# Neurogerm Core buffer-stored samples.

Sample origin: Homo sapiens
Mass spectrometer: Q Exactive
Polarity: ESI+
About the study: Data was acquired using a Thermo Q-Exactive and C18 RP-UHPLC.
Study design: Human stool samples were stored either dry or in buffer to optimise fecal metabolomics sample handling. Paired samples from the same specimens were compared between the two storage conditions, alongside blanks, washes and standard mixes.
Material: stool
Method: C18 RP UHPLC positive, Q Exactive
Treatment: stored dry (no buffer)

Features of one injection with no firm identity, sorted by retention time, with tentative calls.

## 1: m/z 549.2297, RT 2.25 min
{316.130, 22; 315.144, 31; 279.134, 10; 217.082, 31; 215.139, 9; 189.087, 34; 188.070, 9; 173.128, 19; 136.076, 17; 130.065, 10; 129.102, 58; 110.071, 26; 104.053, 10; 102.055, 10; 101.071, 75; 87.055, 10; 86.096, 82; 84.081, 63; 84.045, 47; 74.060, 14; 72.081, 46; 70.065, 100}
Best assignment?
Small ions: 136.076 C8H10NO+, 130.065 C9H8N+, 129.102 C6H13N2O+, 110.071 C5H8N3+, 102.055 C4H8NO2+, 101.071 C4H9N2O+, 87.055 C3H7N2O+, 86.096 C5H12N+, 84.081 C5H10N+, 84.045 C4H6NO+, 74.060 C3H8NO+, 72.081 C4H10N+, 70.065 C4H8N+. Tentative formulas, best first: C24H33N6O9+ (score 0.12, explains 97%).

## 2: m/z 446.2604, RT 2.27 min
{229.118, 15 C10H17N2O4+; 219.134, 8 C9H19N2O4+; 217.155, 11 C10H21N2O3+; 216.098, 11 C8H14N3O4+; 215.139, 13 C10H19N2O3+; 201.123, 29 C9H17N2O3+; 183.113, 14 C9H15N2O2+; 173.128, 9 C8H17N2O2+; 159.077, 12 C6H11N2O3+; 143.118, 11 C7H15N2O+; 136.076, 12 C8H10NO+; 129.102, 36 C6H13N2O+; 120.081, 10 C8H10N+; 118.086, 10 C5H12NO2+; 110.071, 19 C5H8N3+; 102.055, 11 C4H8NO2+; 86.096, 93 C5H12N+; 84.081, 40 C5H10N+; 84.044, 17 C4H6NO+; 74.060, 16 C3H8NO+; 72.081, 100 C4H10N+; 70.065, 35 C4H8N+}
What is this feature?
Best ion formula, uncertain: C19H36N5O7+.

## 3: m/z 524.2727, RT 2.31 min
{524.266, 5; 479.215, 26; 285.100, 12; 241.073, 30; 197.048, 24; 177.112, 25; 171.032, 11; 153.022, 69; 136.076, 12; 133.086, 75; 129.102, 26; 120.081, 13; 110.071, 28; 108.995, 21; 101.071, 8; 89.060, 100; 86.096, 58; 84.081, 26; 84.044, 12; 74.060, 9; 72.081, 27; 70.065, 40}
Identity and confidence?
Mass differences fit C2H7N to 479.215. Small ions: 136.076 C8H10NO+, 133.086 C6H13O3+, 120.081 C8H10N+, 110.071 C5H8N3+, 101.071 C4H9N2O+, 89.060 C4H9O2+, 86.096 C5H12N+, 84.081 C5H10N+, 84.044 C4H6NO+, 74.060 C3H8NO+, 72.081 C4H10N+, 70.065 C4H8N+.

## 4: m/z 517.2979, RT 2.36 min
{437.131, 19; 382.209, 11 C17H28N5O5+; 286.176, 43 C13H24N3O4+; 283.140, 23; 233.150, 12 C10H21N2O4+; 214.119, 38 C9H16N3O3+; 213.160, 15 C11H21N2O2+; 201.123, 13 C9H17N2O3+; 187.143, 14 C9H19N2O2+; 187.108, 86 C8H15N2O3+; 186.124, 49 C8H16N3O2+; 185.165, 21 C10H21N2O+; 173.128, 14 C8H17N2O2+; 159.113, 71 C7H15N2O2+; 143.118, 13 C7H15N2O+; 129.102, 25 C6H13N2O+; 86.096, 100 C5H12N+; 84.081, 31 C5H10N+; 84.044, 12 C4H6NO+; 74.060, 16 C3H8NO+; 72.081, 91 C4H10N+; 70.065, 32 C4H8N+}
Best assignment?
Best ion formula, uncertain: C22H41N6O8+.

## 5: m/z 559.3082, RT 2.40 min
{341.219, 11 C16H29N4O4+; 329.145, 51 C13H21N4O6+; 258.109, 13 C10H16N3O5+; 243.134, 15 C11H19N2O4+; 215.139, 13 C10H19N2O3+; 201.087, 33 C8H13N2O4+; 197.128, 17 C10H17N2O2+; 173.092, 29 C7H13N2O3+; 157.134, 12 C8H17N2O+; 155.081, 16 C7H11N2O2+; 143.118, 11 C7H15N2O+; 129.102, 35 C6H13N2O+; 120.080, 16 C8H10N+; 118.086, 22 C5H12NO2+; 102.055, 29 C4H8NO2+; 101.071, 100 C4H9N2O+; 87.055, 13 C3H7N2O+; 86.097, 86 C5H12N+; 84.081, 46 C5H10N+; 84.044, 37 C4H6NO+; 72.081, 60 C4H10N+; 70.065, 40 C4H8N+}
Which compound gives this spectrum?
C24H43N6O9+; most likely C24H42N6O9 as [M+H]+. No structure assigned.

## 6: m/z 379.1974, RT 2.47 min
{215.103, 7 C9H15N2O4+; 214.118, 20 C9H16N3O3+; 187.126, 3; 187.108, 5 C8H15N2O3+; 186.124, 100 C8H16N3O2+; 169.097, 23 C8H13N2O2+; 166.086, 14 C9H12NO2+; 152.071, 4; 141.102, 22 C7H13N2O+; 129.102, 8 C6H13N2O+; 127.087, 14 C6H11N2O+; 120.081, 18 C8H10N+; 110.071, 4; 104.053, 4; 88.039, 4; 87.055, 5 C3H7N2O+; 86.096, 24 C5H12N+; 84.081, 12 C5H10N+; 84.044, 4 C4H6NO+; 72.081, 74 C4H10N+; 70.065, 12 C4H8N+; 55.055, 3}
Annotation?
[M+H]+ of C18H26N4O5; a weak lead is Asn-Val-Phe, CC(C)C(NC(=O)C(N)CC(N)=O)C(=O)NC(Cc1ccccc1)C(=O)O or something close to it. Likely class: Polypeptides.
Ranked candidates for C18H26N4O5 [M+H]+: Asn-Val-Phe, CC(C)C(NC(=O)C(N)CC(N)=O)C(=O)NC(Cc1ccccc1)C(=O)O (0.68) | something else (0.32)

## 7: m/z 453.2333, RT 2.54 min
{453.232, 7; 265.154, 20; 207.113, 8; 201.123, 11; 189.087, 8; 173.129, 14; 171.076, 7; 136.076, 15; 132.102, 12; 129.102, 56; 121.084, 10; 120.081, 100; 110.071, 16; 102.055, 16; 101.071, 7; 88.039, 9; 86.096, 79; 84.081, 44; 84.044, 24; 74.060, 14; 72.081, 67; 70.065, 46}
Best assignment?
Small ions: 173.129 C8H17N2O2+, 171.076 C7H11N2O3+, 136.076 C8H10NO+, 132.102 C6H14NO2+, 129.102 C6H13N2O+, 120.081 C8H10N+, 110.071 C5H8N3+, 102.055 C4H8NO2+, 101.071 C4H9N2O+, 88.039 C3H6NO2+, 86.096 C5H12N+, 84.081 C5H10N+, 84.044 C4H6NO+, 74.060 C3H8NO+, 72.081 C4H10N+, 70.065 C4H8N+. Tentative formulas, best first: C21H33N4O7+ (score 0.26, explains 100%).

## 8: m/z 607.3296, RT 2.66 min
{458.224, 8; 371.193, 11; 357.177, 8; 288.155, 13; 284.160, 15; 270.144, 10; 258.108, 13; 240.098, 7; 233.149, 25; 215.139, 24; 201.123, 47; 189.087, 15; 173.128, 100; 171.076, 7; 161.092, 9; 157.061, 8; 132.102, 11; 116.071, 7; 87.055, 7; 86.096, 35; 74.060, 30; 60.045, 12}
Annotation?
Small ions: 173.128 C8H17N2O2+, 171.076 C7H11N2O3+, 161.092 C6H13N2O3+, 157.061 C6H9N2O3+, 132.102 C6H14NO2+, 116.071 C5H10NO2+, 87.055 C3H7N2O+, 86.096 C5H12N+, 74.060 C3H8NO+, 60.045 C2H6NO+. Tentative formulas, best first: C25H47N6O11+ (score 0.08, explains 100%).

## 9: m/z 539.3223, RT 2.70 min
{539.324, 100 C30H43N4O5+ precursor; 375.239, 17 C20H31N4O3+; 319.201, 22 C18H27N2O3+; 248.128, 39 C14H18NO3+; 247.145, 18 C14H19N2O2+; 204.102, 15 C12H14NO2+; 191.070, 67 C11H11O3+; 147.044, 42 C9H7O2+; 136.076, 18 C8H10NO+; 129.139, 60 C7H17N2+; 129.102, 49 C6H13N2O+; 120.081, 56 C8H10N+; 118.086, 28 C5H12NO2+; 112.112, 44 C7H14N+; 110.071, 15 C5H8N3+; 101.071, 18 C4H9N2O+; 86.097, 78 C5H12N+; 84.081, 58 C5H10N+; 84.044, 36 C4H6NO+; 74.060, 23 C3H8NO+; 72.081, 87 C4H10N+; 70.065, 57 C4H8N+}
Best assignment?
C30H43N4O5+; most likely C30H42N4O5 as [M+H]+. No structure assigned.

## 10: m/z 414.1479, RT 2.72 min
{414.148, 54 C21H24N3O4S+ precursor; 295.089, 18 C17H15N2OS+; 272.128, 11 C16H18NO3+; 269.074, 92 C15H13N2OS+; 260.099, 15; 259.096, 41 C15H15O4+; 237.102, 13 C15H13N2O+; 229.155, 12; 188.070, 23 C11H10NO2+; 172.096, 10 C8H14NO3+; 146.060, 10 C9H8NO+; 136.076, 18 C8H10NO+; 129.102, 23 C6H13N2O+; 120.081, 31 C8H10N+; 115.087, 9 C5H11N2O+; 110.072, 12 C5H8N3+; 104.053, 9 C4H10NS+; 86.096, 100 C5H12N+; 84.081, 49 C5H10N+; 84.044, 15 C4H6NO+; 72.081, 53 C4H10N+; 70.065, 68 C4H8N+}
What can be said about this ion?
Best ion formula, uncertain: C21H24N3O4S+.
Ranked candidates for C21H23N3O4S [M+H]+: O=C(O)COCCN1CCN(C2=Nc3ccccc3Sc3ccc(O)cc32)CC1 (in silico) (0.06) | O=C(O)COCCN1CCN(C2=Nc3ccc(O)cc3Sc3ccccc32)CC1 (in silico) (0.04) | O=C(O)COCCN1CCN(C2=Nc3cccc(O)c3Sc3ccccc32)CC1 (in silico) (0.04) | something else (0.86)

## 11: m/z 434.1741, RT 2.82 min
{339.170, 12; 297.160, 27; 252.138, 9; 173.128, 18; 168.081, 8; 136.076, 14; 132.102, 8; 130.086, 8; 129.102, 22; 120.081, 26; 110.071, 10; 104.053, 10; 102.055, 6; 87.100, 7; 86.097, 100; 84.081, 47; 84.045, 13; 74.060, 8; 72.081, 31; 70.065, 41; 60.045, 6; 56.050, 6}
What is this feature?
Tentative formulas, best first: C21H28N3O5S+ (score 0.71, explains 97%). The first would be C21H27N3O5S as [M+H]+. Under C21H28N3O5S+: assigned ions: 339.170 C20H23N2O3+, 297.160 C18H21N2O2+, 173.128 C8H17N2O2+, 136.076 C8H10NO+, 132.102 C6H14NO2+, 130.086 C6H12NO2+, 129.102 C6H13N2O+, 120.081 C8H10N+, 110.071 C5H8N3+, 104.053 C4H10NS+, 102.055 C4H8NO2+, 86.097 C5H12N+, 84.081 C5H10N+, 84.045 C4H6NO+, 74.060 C3H8NO+, 72.081 C4H10N+, 70.065 C4H8N+, 60.045 C2H6NO+, 56.050 C3H6N+.

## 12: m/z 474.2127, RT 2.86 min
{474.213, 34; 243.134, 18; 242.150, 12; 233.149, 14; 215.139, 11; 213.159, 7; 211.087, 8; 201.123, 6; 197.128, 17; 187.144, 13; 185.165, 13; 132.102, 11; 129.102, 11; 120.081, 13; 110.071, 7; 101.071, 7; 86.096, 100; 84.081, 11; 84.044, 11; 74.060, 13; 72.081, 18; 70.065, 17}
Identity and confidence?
Small ions: 132.102 C6H14NO2+, 129.102 C6H13N2O+, 120.081 C8H10N+, 110.071 C5H8N3+, 101.071 C4H9N2O+, 86.096 C5H12N+, 84.081 C5H10N+, 84.044 C4H6NO+, 74.060 C3H8NO+, 72.081 C4H10N+, 70.065 C4H8N+. Tentative formulas, best first: C26H28N5O4+ (score 0.36, explains 100%).

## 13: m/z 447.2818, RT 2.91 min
{233.149, 34 C10H21N2O4+; 215.139, 24 C10H19N2O3+; 205.098, 7 C11H13N2O2+; 197.130, 6; 188.070, 9 C11H10NO2+; 187.144, 50 C9H19N2O2+; 185.165, 6 C10H21N2O+; 157.133, 9 C8H17N2O+; 150.058, 6; 136.076, 6 C8H10NO+; 132.102, 15 C6H14NO2+; 129.102, 17 C6H13N2O+; 120.081, 21 C8H10N+; 110.071, 6 C5H8N3+; 101.071, 10 C4H9N2O+; 87.100, 9; 86.096, 100 C5H12N+; 84.081, 21 C5H10N+; 84.044, 13 C4H6NO+; 74.060, 24 C3H8NO+; 72.081, 24 C4H10N+; 70.065, 28 C4H8N+}
Which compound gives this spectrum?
C20H39N4O7+; most likely C20H38N4O7 as [M+H]+. No structure assigned.

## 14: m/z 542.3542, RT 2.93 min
{316.186, 8 C14H26N3O5+; 229.155, 42 C11H21N2O3+; 227.177, 13; 215.139, 53 C10H19N2O3+; 203.102, 35 C8H15N2O4+; 199.181, 21 C11H23N2O+; 146.060, 8 C9H8NO+; 136.076, 20 C8H10NO+; 133.085, 11; 129.102, 31 C6H13N2O+; 120.081, 46 C8H10N+; 111.044, 8 C6H7O2+; 110.071, 13 C5H8N3+; 102.055, 10 C4H8NO2+; 89.060, 19; 87.044, 12 C4H7O2+; 86.096, 100 C5H12N+; 84.081, 26 C5H10N+; 84.044, 13 C4H6NO+; 74.060, 9 C3H8NO+; 72.081, 46 C4H10N+; 70.065, 93 C4H8N+}
Best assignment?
[M+H]+ of C26H47N5O7; a weak lead is CCC(C)C(NC(=O)C(N)CC(C)C)C(=O)NC(C(=O)NC(C(=O)N1CCCC1C(=O)O)C(C)O)C(C)C or something close to it.

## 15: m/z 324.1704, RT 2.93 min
{324.170, 100 C19H22N3O2+ precursor; 294.160, 1 C18H20N3O+; 280.115, 1; 279.112, 11 C17H15N2O2+; 278.165, 1 C18H20N3+; 253.129, 1; 252.125, 9 C16H16N2O+•; 251.118, 9 C16H15N2O+; 235.122, 1 C16H15N2+; 179.044, 2; 178.052, 3; 177.048, 2; 146.081, 1; 129.102, 1 C6H13N2O+; 126.091, 1 C7H12NO+; 120.081, 1 C8H10N+; 96.044, 1 C5H6NO+; 86.096, 3 C5H12N+; 84.081, 1 C5H10N+; 72.081, 1 C4H10N+; 70.065, 2 C4H8N+}
Which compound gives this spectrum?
[M+H]+ of C19H21N3O2; a weak lead is COc1ccc(-c2nc3ccc(C)cn3c2CC(=O)N(C)C)cc1 or something close to it.
Ranked candidates for C19H21N3O2 [M+H]+: COc1ccc(-c2nc3ccc(C)cn3c2CC(=O)N(C)C)cc1 (0.06) | Cc1ccc(-c2[nH]c3cc(=O)c(C)cn3c2CC(=O)N(C)C)cc1 (0.06) | Cc1ccc(-c2nc3c(O)cc(C)cn3c2CC(=O)N(C)C)cc1 (0.05) | something else (0.83)

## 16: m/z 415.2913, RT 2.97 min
{284.197, 3; 245.185, 11 C12H25N2O3+; 231.170, 10 C11H23N2O3+; 213.160, 3; 185.165, 7 C10H21N2O+; 185.128, 13 C9H17N2O2+; 171.113, 11 C8H15N2O2+; 157.134, 12 C8H17N2O+; 143.118, 16 C7H15N2O+; 136.076, 4; 132.102, 6 C6H14NO2+; 129.102, 8 C6H13N2O+; 120.081, 7 C8H10N+; 116.071, 3; 110.071, 4; 89.060, 5; 87.100, 3; 86.097, 100 C5H12N+; 84.081, 10 C5H10N+; 84.045, 4 C4H6NO+; 72.081, 24 C4H10N+; 70.065, 18 C4H8N+}
What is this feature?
[M+H]+ of C20H38N4O5; a weak lead is CC(C)CC(NC(=O)C(CC(C)C)NC(=O)C(NC(=O)C(C)N)C(C)C)C(=O)O or something close to it. Likely class: Polypeptides.

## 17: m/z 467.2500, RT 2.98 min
{284.160, 10 C13H22N3O4+; 279.170, 10 C15H23N2O3+; 258.161, 3; 201.123, 4; 189.087, 8 C7H13N2O4+; 173.129, 8 C8H17N2O2+; 171.076, 6 C7H11N2O3+; 166.086, 6 C9H12NO2+; 161.092, 7 C6H13N2O3+; 143.081, 3; 136.076, 4 C8H10NO+; 129.102, 6 C6H13N2O+; 120.081, 16 C8H10N+; 116.071, 5 C5H10NO2+; 110.071, 3; 87.100, 3; 86.097, 100 C5H12N+; 84.081, 7 C5H10N+; 74.060, 5 C3H8NO+; 72.081, 14 C4H10N+; 70.065, 10 C4H8N+; 69.070, 3}
Best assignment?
Best ion formula, uncertain: C22H35N4O7+.

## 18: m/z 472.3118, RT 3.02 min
{247.111, 33 C18H15O+; 243.134, 18 C11H19N2O4+; 242.150, 10 C11H20N3O3+; 231.171, 9 C11H23N2O3+; 229.155, 15 C11H21N2O3+; 229.120, 5; 215.139, 13 C10H19N2O3+; 197.129, 10 C10H17N2O2+; 185.165, 6 C10H21N2O+; 183.113, 8 C9H15N2O2+; 136.076, 9 C8H10NO+; 132.102, 13 C6H14NO2+; 129.102, 11 C6H13N2O+; 120.081, 19 C8H10N+; 110.071, 7 C5H8N3+; 102.055, 5 C4H8NO2+; 101.071, 14 C4H9N2O+; 86.097, 100 C5H12N+; 84.081, 15 C5H10N+; 84.045, 13 C4H6NO+; 72.081, 42 C4H10N+; 70.065, 58 C4H8N+}
What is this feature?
Best ion formula, uncertain: C22H42N5O6+.

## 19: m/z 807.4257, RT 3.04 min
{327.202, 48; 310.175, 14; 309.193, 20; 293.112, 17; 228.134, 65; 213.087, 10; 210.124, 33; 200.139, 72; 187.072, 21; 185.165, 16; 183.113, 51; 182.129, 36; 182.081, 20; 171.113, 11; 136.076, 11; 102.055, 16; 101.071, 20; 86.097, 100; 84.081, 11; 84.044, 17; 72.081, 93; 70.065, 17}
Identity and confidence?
Small ions: 171.113 C8H15N2O2+, 136.076 C8H10NO+, 102.055 C4H8NO2+, 101.071 C4H9N2O+, 86.097 C5H12N+, 84.081 C5H10N+, 84.044 C4H6NO+, 72.081 C4H10N+, 70.065 C4H8N+.

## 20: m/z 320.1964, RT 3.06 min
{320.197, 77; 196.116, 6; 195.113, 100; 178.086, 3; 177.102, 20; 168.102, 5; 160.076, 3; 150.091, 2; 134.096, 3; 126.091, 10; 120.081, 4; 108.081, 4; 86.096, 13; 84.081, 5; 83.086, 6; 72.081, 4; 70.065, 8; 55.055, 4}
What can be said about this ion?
Tentative formulas, best first: C17H26N3O3+ (score 0.68, explains 95%). The first would be C17H25N3O3 as [M+H]+. Under C17H26N3O3+: fragments: 195.113 C10H15N2O2+, 177.102 C10H13N2O+, 168.102 C9H14NO2+, 126.091 C7H12NO+, 86.096 C5H12N+, 84.081 C5H10N+, 83.086 C6H11+, 70.065 C4H8N+, 55.055 C4H7+.

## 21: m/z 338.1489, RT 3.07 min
{338.149, 100 C19H20N3O3+ precursor; 294.094, 2; 293.091, 16 C17H13N2O3+; 266.104, 8; 265.097, 15 C16H13N2O2+; 214.107, 1; 196.097, 2 C10H14NO3+; 195.113, 3 C10H15N2O2+; 181.097, 1 C9H13N2O2+; 164.071, 2 C9H10NO2+; 157.133, 1; 136.076, 2 C8H10NO+; 129.102, 3 C6H13N2O+; 126.091, 4 C7H12NO+; 120.081, 7 C8H10N+; 110.071, 1 C5H8N3+; 86.096, 9 C5H12N+; 84.081, 5 C5H10N+; 83.086, 3 C6H11+; 72.081, 3 C4H10N+; 70.065, 8 C4H8N+; 55.055, 1 C4H7+}
What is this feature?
[M+H]+ of C19H19N3O3; a weak lead is Zolpidem carboxylic acid, Cc1ccc2nc(-c3ccc(C(=O)O)cc3)c(CC(=O)N(C)C)n2c1 or something close to it.
Ranked candidates for C19H19N3O3 [M+H]+: Zolpidem carboxylic acid, Cc1ccc2nc(-c3ccc(C(=O)O)cc3)c(CC(=O)N(C)C)n2c1 (0.34) | Cc1ccc(-c2nc3ccc(C(=O)O)cn3c2CC(=O)N(C)C)cc1 (0.14) | Cc1ccc(-c2nc3cc(C(=O)O)ccn3c2CC(=O)N(C)C)cc1 (in silico) (0.05) | something else (0.47)

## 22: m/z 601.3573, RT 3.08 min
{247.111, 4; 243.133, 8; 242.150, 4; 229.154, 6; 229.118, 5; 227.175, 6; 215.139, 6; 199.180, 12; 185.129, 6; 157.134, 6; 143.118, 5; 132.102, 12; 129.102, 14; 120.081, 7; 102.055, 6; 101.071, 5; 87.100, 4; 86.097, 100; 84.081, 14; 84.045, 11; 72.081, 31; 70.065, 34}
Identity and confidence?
Small ions: 157.134 C8H17N2O+, 132.102 C6H14NO2+, 129.102 C6H13N2O+, 120.081 C8H10N+, 102.055 C4H8NO2+, 101.071 C4H9N2O+, 86.097 C5H12N+, 84.081 C5H10N+, 84.045 C4H6NO+, 72.081 C4H10N+, 70.065 C4H8N+.
